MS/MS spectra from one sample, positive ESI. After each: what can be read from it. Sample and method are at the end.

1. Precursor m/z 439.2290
439.230 ... 100 = C21H36NaO8+ precursor
437.251 ... 23
437.199 ... 3
423.333 ... 2
380.214 ... 2
379.209 ... 11 = C19H32NaO6+ (C2H4O2 lost)
377.231 ... 3 = C20H34NaO5+ (CH2O3 lost)
320.190 ... 2
319.189 ... 7
317.203 ... 1
259.174 ... 2
237.182 ... 1 = C13H26NaO2+
221.131 ... 1 = C17H17+
201.178 ... 2
200.170 ... 2
199.168 ... 19 = C12H23O2+
178.168 ... 1
177.160 ... 4
171.137 ... 2 = C10H19O2+
149.130 ... 1
133.085 ... 1 = C6H13O3+
122.106 ... 1
121.101 ... 2 = C9H13+
107.086 ... 1 = C8H11+
95.084 ... 2
89.059 ... 1 = C4H9O2+
85.101 ... 2 = C6H13+
81.071 ... 1
Interpretation: Ion C21H36NaO8+, likely [M+Na]+ of C21H36O8; structure open. Likely class: Carboxylic acids and derivatives. Observed at 341 s.

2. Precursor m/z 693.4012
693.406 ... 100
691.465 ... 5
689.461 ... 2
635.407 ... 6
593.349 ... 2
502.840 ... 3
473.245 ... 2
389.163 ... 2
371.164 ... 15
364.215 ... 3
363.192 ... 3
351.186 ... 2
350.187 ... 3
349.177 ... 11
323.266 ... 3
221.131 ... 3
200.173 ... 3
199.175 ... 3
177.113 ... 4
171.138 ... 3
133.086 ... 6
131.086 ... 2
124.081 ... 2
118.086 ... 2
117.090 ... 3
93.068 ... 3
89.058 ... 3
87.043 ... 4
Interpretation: Ion formula probably C32H62NaO14+. This ion alone may not settle the call. Observed at 340 s.

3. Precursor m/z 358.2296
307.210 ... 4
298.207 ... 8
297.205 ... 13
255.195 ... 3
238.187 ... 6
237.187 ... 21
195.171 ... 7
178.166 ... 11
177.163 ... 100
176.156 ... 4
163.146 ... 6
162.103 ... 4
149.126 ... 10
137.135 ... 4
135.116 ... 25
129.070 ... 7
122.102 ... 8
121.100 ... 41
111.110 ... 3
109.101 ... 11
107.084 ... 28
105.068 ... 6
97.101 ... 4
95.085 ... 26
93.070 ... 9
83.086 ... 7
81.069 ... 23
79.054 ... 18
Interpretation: Low-mass fragments fit 135.116 C10H15+, 129.070 C10H9+, 121.100 C9H13+, 109.101 C8H13+, 95.085 C7H11+, 93.070 C7H9+, 83.086 C6H11+, 81.069 C6H9+, 79.054 C6H7+. No formula scored well. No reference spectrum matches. Observed at 343 s.

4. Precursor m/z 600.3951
600.396 ... 53 = C28H58NO12+ precursor
597.325 ... 3
585.380 ... 2
584.366 ... 4 = C27H54NO12+ (CH4 lost)
583.371 ... 9 = C28H55O12+ (NH3 lost)
547.352 ... 3
201.172 ... 3
200.173 ... 8
199.168 ... 100 = C12H23O2+ from *CCOC(=O)CCCCCCCCC
177.109 ... 2
133.086 ... 3
118.086 ... 2
103.036 ... 3
89.059 ... 6 = C4H9O2+
Interpretation: Likely CCCCCCCCCC(=O)OCCOCCOCCOCCOCCOCCOCCOCCOCC(=O)O (C28H54O12, [M+NH4]+). Likely class: Carboxylic acids and derivatives. Observed at 339 s.
Chance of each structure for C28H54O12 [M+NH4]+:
0.77 CCCCCCCCCC(=O)OCCOCCOCCOCCOCCOCCOCCOCCOCC(=O)O
0.23 not listed

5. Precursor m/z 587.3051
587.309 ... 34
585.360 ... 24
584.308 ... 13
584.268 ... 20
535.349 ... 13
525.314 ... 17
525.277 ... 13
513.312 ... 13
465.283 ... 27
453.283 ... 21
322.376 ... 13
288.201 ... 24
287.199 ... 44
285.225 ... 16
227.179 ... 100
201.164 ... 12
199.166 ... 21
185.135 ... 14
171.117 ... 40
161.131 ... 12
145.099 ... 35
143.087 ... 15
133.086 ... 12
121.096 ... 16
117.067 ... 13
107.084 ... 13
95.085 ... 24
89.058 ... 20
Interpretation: Ion formula probably C29H47O12+. This scan alone may not settle the call. Some main peaks are unassigned, so the spectrum may be mixed. Observed at 347 s.

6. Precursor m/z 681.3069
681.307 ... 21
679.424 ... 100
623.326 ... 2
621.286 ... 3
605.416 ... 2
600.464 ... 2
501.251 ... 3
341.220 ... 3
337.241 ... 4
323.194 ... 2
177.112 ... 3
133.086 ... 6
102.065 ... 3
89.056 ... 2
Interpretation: Ion formula probably C32H50NaO14+. This scan alone may not settle the call. Some main peaks are unassigned, so the spectrum may be mixed. Observed at 341 s.

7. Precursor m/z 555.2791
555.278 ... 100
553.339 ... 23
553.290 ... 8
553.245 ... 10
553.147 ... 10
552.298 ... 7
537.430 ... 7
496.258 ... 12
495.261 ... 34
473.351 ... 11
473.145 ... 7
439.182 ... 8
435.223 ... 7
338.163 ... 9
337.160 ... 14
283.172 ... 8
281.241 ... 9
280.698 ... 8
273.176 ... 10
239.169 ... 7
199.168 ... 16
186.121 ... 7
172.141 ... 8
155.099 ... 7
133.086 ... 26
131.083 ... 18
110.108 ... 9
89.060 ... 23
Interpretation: Ion formula probably C26H44NaO11+. This scan alone may not settle the call. Observed at 348 s.

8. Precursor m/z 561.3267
561.324 ... 100 = C26H50NaO11+ precursor
558.385 ... 1
504.324 ... 3
503.322 ... 5 = C26H47O9+ (H3NaO2 lost)
502.270 ... 1
501.267 ... 5 = C23H42NaO10+ (C3H8O lost)
499.289 ... 2
441.251 ... 2
439.269 ... 1 = C24H39O7+
407.186 ... 2 = C16H32NaO10+
379.251 ... 2
319.226 ... 1
319.133 ... 1
261.182 ... 3 = C15H26NaO2+
259.204 ... 2
227.201 ... 2 = C14H27O2+
202.166 ... 4
201.161 ... 18
200.172 ... 2
199.168 ... 7 = C12H23O2+
177.114 ... 2
173.127 ... 1
159.115 ... 2
145.100 ... 3
133.085 ... 1 = C6H13O3+
131.083 ... 1
117.069 ... 2 = C9H9+
89.058 ... 1
Interpretation: Ion C26H50NaO11+, likely [M+Na]+ of C26H50O11; structure open. This scan alone may not settle the call. Observed at 339 s.
Chance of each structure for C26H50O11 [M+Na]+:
0.38 CCCCCCCCCC(=O)OCCOCCOCCOCCOCCOCCOCCOCC(=O)O
0.62 not listed

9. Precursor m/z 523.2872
523.285 ... 100 = C26H44NaO9+ precursor
521.271 ... 15
465.247 ... 29
464.265 ... 7
463.263 ... 17 = C24H40NaO7+ (C2H4O2 lost)
443.266 ... 19
411.162 ... 5 = C18H28NaO9+
405.218 ... 12
403.246 ... 12
383.244 ... 19 = C21H35O6+
345.207 ... 15
343.224 ... 9 = C20H32NaO3+
324.216 ... 5
285.178 ... 6
263.197 ... 15 = C15H28NaO2+
204.184 ... 7
203.177 ... 22
161.129 ... 6
149.093 ... 6 = C8H14NaO+
148.110 ... 5
147.113 ... 5
133.097 ... 8
123.114 ... 5
119.086 ... 15 = C9H11+
107.085 ... 6 = C8H11+
93.071 ... 5
89.060 ... 6 = C4H9O2+
81.070 ... 7 = C6H9+
Interpretation: Ion formula probably C26H44NaO9+. This scan alone may not settle the call. Observed at 347 s.

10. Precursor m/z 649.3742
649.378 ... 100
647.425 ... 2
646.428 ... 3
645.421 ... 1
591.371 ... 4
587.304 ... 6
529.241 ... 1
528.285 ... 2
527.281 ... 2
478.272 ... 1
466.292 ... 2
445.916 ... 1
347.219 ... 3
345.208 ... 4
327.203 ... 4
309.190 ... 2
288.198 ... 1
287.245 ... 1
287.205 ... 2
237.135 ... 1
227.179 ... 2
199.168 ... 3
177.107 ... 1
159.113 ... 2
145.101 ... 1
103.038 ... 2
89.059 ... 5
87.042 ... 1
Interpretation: Ion formula probably C30H58NaO13+. This scan alone may not settle the call. Observed at 339 s.

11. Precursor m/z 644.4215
644.420 ... 65 = C30H62NO13+ precursor
641.319 ... 3
627.398 ... 6 = C30H59O13+ (NH3 lost)
591.374 ... 3
587.304 ... 3
585.325 ... 3
561.394 ... 3
525.305 ... 3
467.259 ... 3
346.246 ... 3
345.230 ... 3
325.274 ... 3
287.198 ... 6
285.224 ... 3
228.177 ... 3
227.178 ... 5 = C17H23+
200.171 ... 17
199.168 ... 100 = C12H23O2+ from *CCOC(=O)CCCCCCCCC
177.110 ... 5
171.117 ... 6 = C13H15+
159.120 ... 3
147.064 ... 5 = C6H11O4+ from *CCOCCOCC(=O)O
145.101 ... 5 = C11H13+
133.086 ... 7 = C6H13O3+
121.102 ... 3
103.037 ... 4
95.084 ... 3
89.060 ... 7 = C4H9O2+
Interpretation: Likely CCCCCCCCCC(=O)OCCOCCOCCOCCOCCOCCOCCOCCOCCOCC(=O)O (C30H58O13, [M+NH4]+). Likely class: Carboxylic acids and derivatives. Observed at 339 s.
Chance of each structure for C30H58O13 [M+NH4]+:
0.74 CCCCCCCCCC(=O)OCCOCCOCCOCCOCCOCCOCCOCCOCCOCC(=O)O
0.26 not listed

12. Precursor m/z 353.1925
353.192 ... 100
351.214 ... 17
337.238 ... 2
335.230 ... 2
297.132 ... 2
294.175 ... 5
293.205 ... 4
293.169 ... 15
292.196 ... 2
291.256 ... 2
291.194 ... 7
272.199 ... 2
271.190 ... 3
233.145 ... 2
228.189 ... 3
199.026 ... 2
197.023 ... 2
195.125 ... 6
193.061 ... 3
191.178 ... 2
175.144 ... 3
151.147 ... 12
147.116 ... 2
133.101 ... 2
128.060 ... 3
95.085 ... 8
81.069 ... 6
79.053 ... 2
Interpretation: The ion is C17H30NaO6+. This scan alone may not settle the call. Observed at 345 s.

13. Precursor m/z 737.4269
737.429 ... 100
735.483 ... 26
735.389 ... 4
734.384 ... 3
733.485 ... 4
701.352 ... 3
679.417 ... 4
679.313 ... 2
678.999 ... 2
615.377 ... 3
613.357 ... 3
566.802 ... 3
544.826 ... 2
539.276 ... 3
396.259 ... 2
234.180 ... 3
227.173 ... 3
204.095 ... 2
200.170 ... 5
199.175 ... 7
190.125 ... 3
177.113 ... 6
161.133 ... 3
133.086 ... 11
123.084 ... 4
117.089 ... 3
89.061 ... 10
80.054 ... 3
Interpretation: Ion formula probably C34H66NaO15+. This ion alone may not settle the call. Observed at 340 s.

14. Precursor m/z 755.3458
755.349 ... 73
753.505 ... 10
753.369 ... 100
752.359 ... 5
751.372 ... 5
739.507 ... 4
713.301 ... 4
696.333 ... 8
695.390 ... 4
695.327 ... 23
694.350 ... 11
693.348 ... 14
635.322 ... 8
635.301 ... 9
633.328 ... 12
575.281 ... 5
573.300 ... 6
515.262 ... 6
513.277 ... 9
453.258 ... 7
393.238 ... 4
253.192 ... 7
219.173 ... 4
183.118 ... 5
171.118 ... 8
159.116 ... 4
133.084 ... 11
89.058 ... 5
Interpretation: Ion formula probably C35H56NaO16+. This ion alone may not settle the call. Observed at 348 s.

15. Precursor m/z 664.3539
664.356 ... 20 = C31H54NO14+ precursor
661.412 ... 9
609.293 ... 14
607.306 ... 10
588.306 ... 16
587.304 ... 64 = C29H47O12+ (C2H7NO2 lost)
585.329 ... 13 = C30H49O11+ (CH5NO3 lost)
547.289 ... 6 = C30H43O9+
527.288 ... 14 = C30H41NO7+•
347.219 ... 14
287.196 ... 29
228.183 ... 20
227.179 ... 100 = C17H23+
199.146 ... 6
188.105 ... 8
185.132 ... 6 = C14H17+
177.110 ... 6
173.134 ... 6
172.121 ... 8
171.114 ... 10
159.114 ... 7
157.100 ... 13 = C12H13+
145.101 ... 7 = C11H13+
143.085 ... 8 = C11H11+
133.086 ... 15 = C6H13O3+
131.083 ... 8
121.101 ... 6 = C9H13+
95.085 ... 21 = C7H11+
Interpretation: Ion formula probably C31H54NO14+. This ion alone may not settle the call. Observed at 347 s.

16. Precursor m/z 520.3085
520.314 ... 10 = C25H46NO10+ precursor
518.340 ... 11
464.271 ... 11
463.265 ... 24
444.269 ... 16 = C23H40O8+•
443.261 ... 100 = C23H39O8+ (C2H7NO2 lost)
441.282 ... 38 = C24H41O7+ (CH5NO3 lost)
403.244 ... 17
384.243 ... 15
383.242 ... 63 = C21H35O6+
381.263 ... 25 = C22H37O5+
324.220 ... 11
323.221 ... 42 = C19H31O4+
321.243 ... 15 = C20H33O3+
263.201 ... 44 = C17H27O2+
262.222 ... 11
261.219 ... 28
243.210 ... 14 = C18H27+
204.185 ... 13
203.178 ... 67 = C15H23+
175.149 ... 12
161.130 ... 11
149.131 ... 12
147.115 ... 49
133.101 ... 18 = C10H13+
121.101 ... 11 = C9H13+
119.086 ... 20 = C9H11+
89.059 ... 14 = C4H9O2+
Interpretation: Ion formula probably C25H46NO10+. This scan alone may not settle the call. Observed at 348 s.

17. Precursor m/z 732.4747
732.474 ... 70 = C34H70NO15+ precursor
730.439 ... 5
730.357 ... 5
729.439 ... 16
729.365 ... 5
716.451 ... 7
671.375 ... 8
649.459 ... 5
503.798 ... 5
431.272 ... 5
429.257 ... 7
419.179 ... 6
385.178 ... 5 = C26H25O3+
369.246 ... 9 = C17H37O8+
349.186 ... 8 = C16H29O8+
276.160 ... 5 = C16H22NO3+
251.177 ... 7
213.165 ... 5
200.171 ... 15
199.168 ... 100 = C12H23O2+
177.109 ... 7
155.141 ... 5
143.080 ... 5
133.084 ... 12
121.102 ... 5
103.037 ... 5
93.067 ... 5
87.042 ... 5
Interpretation: Ion formula probably C34H70NO15+. Observed at 341 s.
Chance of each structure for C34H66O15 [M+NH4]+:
0.11 CCCCCCCCCC(=O)OCCOCCOCCOCCOCCOCCOCCOCCOCCOCCOCCOCC(=O)O
0.89 not listed

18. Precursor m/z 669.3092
669.310 ... 100 = C31H50NaO14+ precursor
667.328 ... 22
666.312 ... 1
610.289 ... 4
609.292 ... 13 = C31H45O12+ (H5NaO2 lost)
607.304 ... 3 = C30H48NaO11+ (CH2O3 lost)
589.313 ... 3
550.266 ... 3
549.271 ... 6 = C29H41O10+
547.286 ... 3
490.249 ... 2
489.249 ... 3
487.260 ... 2
429.224 ... 2 = C23H34NaO6+
359.229 ... 4
345.213 ... 2
341.212 ... 3 = C22H29O3+
327.198 ... 2
287.200 ... 2 = C19H27O2+
229.184 ... 2
228.182 ... 4
227.180 ... 14 = C17H23+
177.113 ... 3
157.100 ... 2 = C12H13+
145.101 ... 2 = C11H13+
133.084 ... 3
129.070 ... 2 = C10H9+
117.072 ... 2
Interpretation: Ion formula probably C31H50NaO14+. Observed at 346 s.

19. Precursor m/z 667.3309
667.331 ... 100 = C32H52NaO13+ precursor
665.436 ... 9
665.301 ... 9
664.434 ... 15
664.359 ... 13
609.318 ... 12
609.284 ... 17 = C29H46NaO12+ (C3H6O lost)
608.313 ... 9 = C30H49NaO11+•
607.316 ... 13
587.316 ... 15 = C31H48NaO9+ (CH4O4 lost)
549.292 ... 7 = C26H45O12+
547.287 ... 12
487.260 ... 8
427.249 ... 9
359.224 ... 14
345.213 ... 11
341.210 ... 8
327.196 ... 12 = C21H27O3+
309.187 ... 8
287.198 ... 17 = C17H28NaO2+
227.177 ... 26
177.109 ... 7
171.117 ... 12 = C13H15+
145.098 ... 7
143.087 ... 7
133.085 ... 8 = C6H13O3+
119.084 ... 6
89.059 ... 11 = C4H9O2+
Interpretation: Ion formula probably C32H52NaO13+. This scan alone may not settle the call. Observed at 342 s.

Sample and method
Organism or sample type: Homo sapiens
Mass spectrometer: maXis
Study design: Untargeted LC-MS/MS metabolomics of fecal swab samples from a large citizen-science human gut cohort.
Material: feces
Extract: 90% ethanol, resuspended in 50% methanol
Data set: AmericanGut3K dataset
Keywords: Fecal
